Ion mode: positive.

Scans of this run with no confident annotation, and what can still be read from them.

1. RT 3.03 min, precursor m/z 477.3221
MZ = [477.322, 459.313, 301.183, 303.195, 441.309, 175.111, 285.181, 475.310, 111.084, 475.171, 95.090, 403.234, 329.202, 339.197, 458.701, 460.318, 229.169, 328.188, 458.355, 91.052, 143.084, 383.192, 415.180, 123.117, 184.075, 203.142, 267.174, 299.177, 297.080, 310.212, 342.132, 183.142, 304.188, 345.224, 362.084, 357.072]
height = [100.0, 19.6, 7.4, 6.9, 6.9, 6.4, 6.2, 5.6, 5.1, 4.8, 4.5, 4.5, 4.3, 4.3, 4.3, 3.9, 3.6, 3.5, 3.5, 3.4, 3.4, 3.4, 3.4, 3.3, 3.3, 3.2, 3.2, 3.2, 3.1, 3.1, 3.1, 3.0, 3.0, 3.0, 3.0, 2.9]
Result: Best ion formula, uncertain: C28H45O6+.

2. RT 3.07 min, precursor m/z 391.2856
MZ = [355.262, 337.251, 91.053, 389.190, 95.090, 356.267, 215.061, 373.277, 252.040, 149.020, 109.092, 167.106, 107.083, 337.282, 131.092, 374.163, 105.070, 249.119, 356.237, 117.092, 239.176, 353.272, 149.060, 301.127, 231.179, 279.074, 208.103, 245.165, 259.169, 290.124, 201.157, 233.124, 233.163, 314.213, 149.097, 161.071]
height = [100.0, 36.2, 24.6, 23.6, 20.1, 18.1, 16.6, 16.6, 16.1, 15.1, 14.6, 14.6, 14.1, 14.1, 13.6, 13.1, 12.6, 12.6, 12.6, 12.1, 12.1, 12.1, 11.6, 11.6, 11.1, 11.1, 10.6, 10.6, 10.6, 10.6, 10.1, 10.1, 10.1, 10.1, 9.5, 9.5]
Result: The ion is C24H39O4+. Some main peaks are unassigned, so the spectrum may be mixed.

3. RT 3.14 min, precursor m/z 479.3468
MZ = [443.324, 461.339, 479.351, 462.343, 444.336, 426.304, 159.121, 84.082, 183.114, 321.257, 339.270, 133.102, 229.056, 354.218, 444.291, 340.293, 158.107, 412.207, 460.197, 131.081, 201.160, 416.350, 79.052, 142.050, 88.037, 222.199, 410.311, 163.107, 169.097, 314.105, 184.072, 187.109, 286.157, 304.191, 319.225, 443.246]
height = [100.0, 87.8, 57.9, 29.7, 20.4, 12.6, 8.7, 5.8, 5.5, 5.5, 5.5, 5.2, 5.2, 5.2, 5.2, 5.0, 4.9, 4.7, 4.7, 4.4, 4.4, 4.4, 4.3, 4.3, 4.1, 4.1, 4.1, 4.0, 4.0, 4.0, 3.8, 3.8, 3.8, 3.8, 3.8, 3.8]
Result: C27H47N2O5+; most likely C27H46N2O5 as [M+H]+. No structure assigned. Class: Steroids and steroid derivatives.
Possible structures for C27H46N2O5 [M+H]+ (probability): 0.25 CC(CCC(=O)NCCC(=O)NO)C1CCC2C3C(O)CC4CC(O)CCC4(C)C3CCC12C; 0.75 not listed
Peaks: 131.081 = C5H11N2O2+; 133.102 = C10H13+; 142.050 = C6H8NO3+; 201.160 = C10H21N2O2+; 321.257 = C24H33+ (loss of C3H14N2O5); 339.270 = C24H35O+ (loss of C3H12N2O4); 443.324 = C27H43N2O3+ (loss of 2 H2O); 444.336 = C27H44N2O3+•; 461.339 = C27H45N2O4+ (loss of H2O); 479.351 = C27H47N2O5+ precursor

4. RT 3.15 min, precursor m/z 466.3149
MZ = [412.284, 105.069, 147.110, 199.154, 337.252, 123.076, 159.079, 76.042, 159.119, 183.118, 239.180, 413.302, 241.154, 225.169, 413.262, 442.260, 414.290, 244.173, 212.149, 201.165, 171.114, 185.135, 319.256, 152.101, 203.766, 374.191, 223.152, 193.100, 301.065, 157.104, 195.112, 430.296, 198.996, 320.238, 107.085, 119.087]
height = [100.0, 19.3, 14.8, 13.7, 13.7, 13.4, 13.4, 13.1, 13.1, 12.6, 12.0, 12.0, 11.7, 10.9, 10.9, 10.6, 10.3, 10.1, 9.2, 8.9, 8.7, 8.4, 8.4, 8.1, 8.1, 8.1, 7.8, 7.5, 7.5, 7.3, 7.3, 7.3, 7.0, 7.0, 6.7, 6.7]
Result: Likely glycocholic acid, CC(CCC(=O)NCC(=O)O)C1CCC2C3C(O)CC4CC(O)CCC4(C)C3CC(O)C12C or a close isomer (C26H43NO6, [M+H]+).

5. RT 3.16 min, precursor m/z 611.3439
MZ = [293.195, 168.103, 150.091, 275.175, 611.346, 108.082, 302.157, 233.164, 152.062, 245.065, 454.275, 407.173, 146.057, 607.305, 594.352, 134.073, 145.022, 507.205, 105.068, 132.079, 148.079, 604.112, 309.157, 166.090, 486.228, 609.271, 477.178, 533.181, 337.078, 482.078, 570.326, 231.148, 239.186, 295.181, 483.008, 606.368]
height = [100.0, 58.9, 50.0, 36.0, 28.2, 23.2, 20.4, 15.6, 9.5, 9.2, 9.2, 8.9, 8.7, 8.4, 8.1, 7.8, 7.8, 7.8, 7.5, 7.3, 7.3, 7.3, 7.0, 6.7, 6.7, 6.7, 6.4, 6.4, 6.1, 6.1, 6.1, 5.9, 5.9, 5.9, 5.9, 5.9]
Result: C33H47N4O7+; most likely C33H46N4O7 as [M+H]+. No structure assigned. Class: Tetrapyrroles and derivatives. This scan alone may not settle the call.
Peaks: 146.057 = C4H8N3O3+; 150.091 = C9H12NO+; 168.103 = C9H14NO2+; 231.148 = C14H19N2O+; 233.164 = C14H21N2O+; 239.186 = C12H23N4O+; 275.175 = C16H23N2O2+; 293.195 = C14H29O6+; 295.181 = C19H23N2O+; 337.078 = C13H13N4O7+; 407.173 = C22H23N4O4+; 454.275 = C31H36NO2+ (loss of C2H11N3O5); 486.228 = C30H32NO5+ (loss of C3H15N3O2); 611.346 = C33H47N4O7+ precursor

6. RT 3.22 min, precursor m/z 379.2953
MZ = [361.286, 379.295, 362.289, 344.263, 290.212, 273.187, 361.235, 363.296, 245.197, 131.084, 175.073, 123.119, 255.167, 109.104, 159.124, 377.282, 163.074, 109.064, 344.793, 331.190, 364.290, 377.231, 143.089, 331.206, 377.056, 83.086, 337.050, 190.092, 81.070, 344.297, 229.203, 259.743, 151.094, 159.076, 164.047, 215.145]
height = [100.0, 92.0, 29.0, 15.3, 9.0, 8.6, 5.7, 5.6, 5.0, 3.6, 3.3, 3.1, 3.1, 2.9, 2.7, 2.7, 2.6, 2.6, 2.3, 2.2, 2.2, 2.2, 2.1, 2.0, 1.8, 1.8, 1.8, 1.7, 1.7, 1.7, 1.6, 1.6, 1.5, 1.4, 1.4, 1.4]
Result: Best ion formula, uncertain: C22H39N2O3+. This scan alone may not settle the call.
Peaks: 290.212 = C18H28NO2+ (loss of C4H11NO); 361.286 = C22H37N2O2+ (loss of H2O); 379.295 = C22H39N2O3+ precursor

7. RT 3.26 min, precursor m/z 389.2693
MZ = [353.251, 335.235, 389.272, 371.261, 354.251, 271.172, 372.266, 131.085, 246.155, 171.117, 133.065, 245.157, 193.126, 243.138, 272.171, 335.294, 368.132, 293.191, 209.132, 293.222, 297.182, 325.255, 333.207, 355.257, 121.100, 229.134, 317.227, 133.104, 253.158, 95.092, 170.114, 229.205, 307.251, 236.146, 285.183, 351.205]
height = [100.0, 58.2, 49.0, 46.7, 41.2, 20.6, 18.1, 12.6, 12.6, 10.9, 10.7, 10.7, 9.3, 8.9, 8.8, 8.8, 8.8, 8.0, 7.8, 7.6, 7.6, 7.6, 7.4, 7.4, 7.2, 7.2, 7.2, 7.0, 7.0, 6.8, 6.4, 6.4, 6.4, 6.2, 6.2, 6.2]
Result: The ion is C24H37O4+. This scan alone may not settle the call.

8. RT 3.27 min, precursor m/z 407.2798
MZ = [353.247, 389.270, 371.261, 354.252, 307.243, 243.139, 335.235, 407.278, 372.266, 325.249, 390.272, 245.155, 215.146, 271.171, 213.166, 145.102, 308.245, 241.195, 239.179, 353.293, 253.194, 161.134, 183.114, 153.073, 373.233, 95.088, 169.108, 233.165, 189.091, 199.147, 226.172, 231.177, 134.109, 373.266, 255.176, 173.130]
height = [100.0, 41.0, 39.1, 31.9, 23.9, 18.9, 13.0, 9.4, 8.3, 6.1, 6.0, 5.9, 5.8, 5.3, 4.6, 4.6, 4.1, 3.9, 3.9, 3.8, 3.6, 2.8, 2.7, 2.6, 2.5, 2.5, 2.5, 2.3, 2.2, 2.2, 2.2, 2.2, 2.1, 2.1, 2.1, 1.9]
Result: Tentatively 3-alpha-7-beta-12-keto, CC(CCC(=O)O)C1CCC2C3C(O)CC4CC(O)CCC4(C)C3CC(=O)C12C (C24H38O5, [M+H]+). Class: Steroids and steroid derivatives. This scan alone may not settle the call.
Possible structures for C24H38O5 [M+H]+ (probability): 0.54 3-alpha-7-beta-12-keto, CC(CCC(=O)O)C1CCC2C3C(O)CC4CC(O)CCC4(C)C3CC(=O)C12C; 0.07 3alpha,12beta-Dihydroxy-11-oxo-5beta-cholan-24-oic Acid, CC(CCC(=O)O)C1CCC2C3CCC4CC(O)CCC4(C)C3C(=O)C(O)C12C; 0.04 7-Ketodeoxycholic acid, CC(CCC(=O)O)C1CCC2C3C(=O)CC4CC(O)CCC4(C)C3CC(O)C12C; 0.35 not listed
Peaks: 145.102 = C11H13+; 245.155 = C16H21O2+ (loss of C8H18O3); 307.243 = C23H31+ (loss of CH8O5); 335.235 = C24H31O+ (loss of H8O4); 353.247 = C24H33O2+ (loss of 3 H2O); 389.270 = C24H37O4+ (loss of H2O); 407.278 = C24H39O5+ precursor

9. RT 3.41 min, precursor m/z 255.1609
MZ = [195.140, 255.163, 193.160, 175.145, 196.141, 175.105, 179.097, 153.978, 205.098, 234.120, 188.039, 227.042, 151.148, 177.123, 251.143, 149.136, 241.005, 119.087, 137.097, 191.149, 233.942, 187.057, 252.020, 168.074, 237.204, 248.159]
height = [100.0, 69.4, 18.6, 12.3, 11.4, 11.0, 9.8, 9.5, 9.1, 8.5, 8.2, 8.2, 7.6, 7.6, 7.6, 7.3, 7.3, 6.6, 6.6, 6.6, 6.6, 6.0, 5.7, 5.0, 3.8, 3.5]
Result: Precursor loses C2H4O2 to 195.140. By mass alone: 151.148 C11H19+, 137.097 C9H13O+.

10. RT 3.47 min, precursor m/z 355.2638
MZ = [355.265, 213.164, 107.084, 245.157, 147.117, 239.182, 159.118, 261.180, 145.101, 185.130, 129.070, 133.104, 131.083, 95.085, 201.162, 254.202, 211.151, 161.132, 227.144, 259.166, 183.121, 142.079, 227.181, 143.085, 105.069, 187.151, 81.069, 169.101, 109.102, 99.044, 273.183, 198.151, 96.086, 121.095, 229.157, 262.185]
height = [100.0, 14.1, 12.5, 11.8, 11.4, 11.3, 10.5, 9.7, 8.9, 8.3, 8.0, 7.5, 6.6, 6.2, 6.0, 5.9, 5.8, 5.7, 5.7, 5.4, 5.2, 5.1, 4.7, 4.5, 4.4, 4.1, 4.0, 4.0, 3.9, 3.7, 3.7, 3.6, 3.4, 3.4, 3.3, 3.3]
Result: The ion is C24H35O2+.

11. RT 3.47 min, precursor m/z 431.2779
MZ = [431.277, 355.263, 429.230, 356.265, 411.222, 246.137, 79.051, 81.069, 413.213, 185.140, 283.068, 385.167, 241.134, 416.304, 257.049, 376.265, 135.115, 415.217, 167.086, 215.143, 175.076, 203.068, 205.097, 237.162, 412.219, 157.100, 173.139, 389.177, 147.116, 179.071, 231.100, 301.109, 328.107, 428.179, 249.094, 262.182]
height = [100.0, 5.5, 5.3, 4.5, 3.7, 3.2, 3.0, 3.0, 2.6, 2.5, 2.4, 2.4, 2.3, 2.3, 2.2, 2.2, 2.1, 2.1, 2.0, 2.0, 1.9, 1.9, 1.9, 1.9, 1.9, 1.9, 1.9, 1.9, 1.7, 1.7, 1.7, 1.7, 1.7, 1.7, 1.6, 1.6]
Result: Best ion formula, uncertain: C24H40NaO5+. This ion alone may not settle the call.

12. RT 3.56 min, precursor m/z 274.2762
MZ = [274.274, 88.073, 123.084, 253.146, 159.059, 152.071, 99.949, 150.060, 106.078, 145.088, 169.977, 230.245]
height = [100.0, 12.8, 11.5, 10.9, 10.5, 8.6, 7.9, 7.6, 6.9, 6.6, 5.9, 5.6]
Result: Best ion formula, uncertain: C16H36NO2+. This scan alone may not settle the call.

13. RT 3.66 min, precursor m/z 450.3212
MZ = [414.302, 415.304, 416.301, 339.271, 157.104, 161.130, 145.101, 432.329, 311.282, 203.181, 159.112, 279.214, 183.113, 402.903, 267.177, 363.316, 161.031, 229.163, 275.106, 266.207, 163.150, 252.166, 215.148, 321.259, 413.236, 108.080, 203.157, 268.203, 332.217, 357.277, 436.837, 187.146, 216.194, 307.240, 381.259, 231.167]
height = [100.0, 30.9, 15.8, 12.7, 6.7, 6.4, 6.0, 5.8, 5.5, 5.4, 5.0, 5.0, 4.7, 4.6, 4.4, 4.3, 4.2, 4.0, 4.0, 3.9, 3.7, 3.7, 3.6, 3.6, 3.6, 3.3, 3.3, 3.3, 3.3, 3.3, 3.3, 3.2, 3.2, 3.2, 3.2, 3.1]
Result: [M+H]+ of C26H43NO5: Glycoursodeoxycholic acid, CC(CCC(=O)NCC(=O)O)C1CCC2C3C(O)CC4CC(O)CCC4(C)C3CCC12C, or an isomer much like it. Class: Steroids and steroid derivatives. This scan alone may not settle the call.
Peaks: 145.101 = C11H13+; 414.302 = C26H40NO3+ (loss of 2 H2O)

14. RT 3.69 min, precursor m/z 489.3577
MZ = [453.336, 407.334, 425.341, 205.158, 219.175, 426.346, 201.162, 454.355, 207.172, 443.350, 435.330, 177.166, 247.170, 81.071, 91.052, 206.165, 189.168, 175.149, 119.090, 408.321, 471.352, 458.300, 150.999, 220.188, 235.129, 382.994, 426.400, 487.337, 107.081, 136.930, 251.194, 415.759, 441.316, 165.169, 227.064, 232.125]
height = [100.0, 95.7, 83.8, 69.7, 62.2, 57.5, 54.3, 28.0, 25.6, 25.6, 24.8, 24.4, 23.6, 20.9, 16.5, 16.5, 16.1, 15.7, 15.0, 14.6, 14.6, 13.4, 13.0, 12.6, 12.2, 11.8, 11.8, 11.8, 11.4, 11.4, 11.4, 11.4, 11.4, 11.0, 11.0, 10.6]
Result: C30H49O5+; most likely C30H48O5 as [M+H]+. No structure assigned.

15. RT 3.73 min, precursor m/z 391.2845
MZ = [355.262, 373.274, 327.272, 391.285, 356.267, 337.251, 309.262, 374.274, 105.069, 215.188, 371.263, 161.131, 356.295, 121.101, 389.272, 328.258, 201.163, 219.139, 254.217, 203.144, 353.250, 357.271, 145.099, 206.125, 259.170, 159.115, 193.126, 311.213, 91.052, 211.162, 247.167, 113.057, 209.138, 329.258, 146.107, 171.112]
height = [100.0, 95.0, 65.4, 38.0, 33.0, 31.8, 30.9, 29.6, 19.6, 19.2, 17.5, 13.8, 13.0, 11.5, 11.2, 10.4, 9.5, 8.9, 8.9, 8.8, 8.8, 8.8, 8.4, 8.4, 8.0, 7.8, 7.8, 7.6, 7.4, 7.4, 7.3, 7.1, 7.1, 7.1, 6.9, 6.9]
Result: The ion is C24H39O4+. This scan alone may not settle the call.
Peaks: 105.069 = C8H9+; 121.101 = C9H13+; 201.163 = C15H21+ (loss of C9H18O4); 203.144 = C14H19O+ (loss of C10H20O3); 219.139 = C14H19O2+ (loss of C10H20O2); 259.170 = C17H23O2+ (loss of C7H16O2); 337.251 = C24H33O+ (loss of 3 H2O); 355.262 = C24H35O2+ (loss of 2 H2O); 373.274 = C24H37O3+ (loss of H2O); 391.285 = C24H39O4+ precursor

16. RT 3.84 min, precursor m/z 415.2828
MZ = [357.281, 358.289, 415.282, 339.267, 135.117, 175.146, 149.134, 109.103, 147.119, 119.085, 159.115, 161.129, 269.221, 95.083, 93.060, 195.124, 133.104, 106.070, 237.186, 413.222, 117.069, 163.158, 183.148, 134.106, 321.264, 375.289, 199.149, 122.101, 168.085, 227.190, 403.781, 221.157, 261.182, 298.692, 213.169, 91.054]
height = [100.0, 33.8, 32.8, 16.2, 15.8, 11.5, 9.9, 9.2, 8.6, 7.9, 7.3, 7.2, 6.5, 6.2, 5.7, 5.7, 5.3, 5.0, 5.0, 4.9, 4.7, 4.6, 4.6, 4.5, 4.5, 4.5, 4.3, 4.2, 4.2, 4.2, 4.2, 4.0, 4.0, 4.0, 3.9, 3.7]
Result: The ion is C24H40NaO4+. This scan alone may not settle the call.
